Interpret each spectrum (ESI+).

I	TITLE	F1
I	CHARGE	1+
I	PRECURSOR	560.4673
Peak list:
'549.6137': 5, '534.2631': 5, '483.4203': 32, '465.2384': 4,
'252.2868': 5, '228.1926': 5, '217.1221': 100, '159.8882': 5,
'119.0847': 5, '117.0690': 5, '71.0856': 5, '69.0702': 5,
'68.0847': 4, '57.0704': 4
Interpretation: Ranked ion formulas (unconfirmed): C35H62NO4+, score 0.80. Assuming C35H62NO4+: peaks explained: 483.4203 C33H55O2+, 217.1221 C14H17O2+, 119.0847 C9H11+, 117.0690 C9H9+, 71.0856 C5H11+, 69.0702 C5H9+, 57.0704 C4H9+. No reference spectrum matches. Eluted at 7.0 min.

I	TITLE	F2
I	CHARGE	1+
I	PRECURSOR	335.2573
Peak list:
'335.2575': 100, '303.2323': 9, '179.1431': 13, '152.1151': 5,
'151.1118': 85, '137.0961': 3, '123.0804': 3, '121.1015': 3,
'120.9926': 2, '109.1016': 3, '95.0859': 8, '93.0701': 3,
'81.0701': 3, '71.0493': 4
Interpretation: C21H35O3+; most likely C21H34O3 as [M+H]+. No structure assigned. Eluted at 7.0 min.
Peak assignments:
335.2575 = precursor
303.2323 = C20H31O2+
179.1431 = C12H19O+
151.1118 = C10H15O+
95.0859 = C7H11+
71.0493 = C4H7O+
Ranked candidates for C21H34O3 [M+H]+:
CCCc1oc(C=CCCCCCCCCC(=O)OC)c(C)c1C (in silico) (0.16)
COC(=O)CC(C)CCC1(C)C2=C(CCC1C)C(C)(C)C(=O)CC2 (0.03)
none of these (0.81)

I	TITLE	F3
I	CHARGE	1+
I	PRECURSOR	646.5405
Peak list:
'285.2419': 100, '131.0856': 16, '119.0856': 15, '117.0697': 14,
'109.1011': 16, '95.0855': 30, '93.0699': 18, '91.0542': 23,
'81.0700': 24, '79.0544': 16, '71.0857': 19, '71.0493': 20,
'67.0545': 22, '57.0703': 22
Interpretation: Ranked ion formulas (unconfirmed): C40H72NO5+, score 0.82. If right, neutral C40H68O5, [M+NH4]+. Assuming C40H72NO5+: assigned ions: 285.2419 C17H33O3+, 131.0856 C10H11+, 119.0856 C9H11+, 117.0697 C9H9+, 109.1011 C8H13+, 95.0855 C7H11+, 93.0699 C7H9+, 91.0542 C7H7+, 81.0700 C6H9+, 79.0544 C6H7+, 71.0857 C5H11+, 71.0493 C4H7O+, 67.0545 C5H7+, 57.0703 C4H9+. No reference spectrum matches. Eluted at 7.0 min.

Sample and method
Source given for the study: environmental samples
MS platform: Q Exactive
Preparation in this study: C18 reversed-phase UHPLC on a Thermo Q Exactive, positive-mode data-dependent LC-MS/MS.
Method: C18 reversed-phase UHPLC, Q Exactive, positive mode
Project: EMP 500 Metabolomics
Accession: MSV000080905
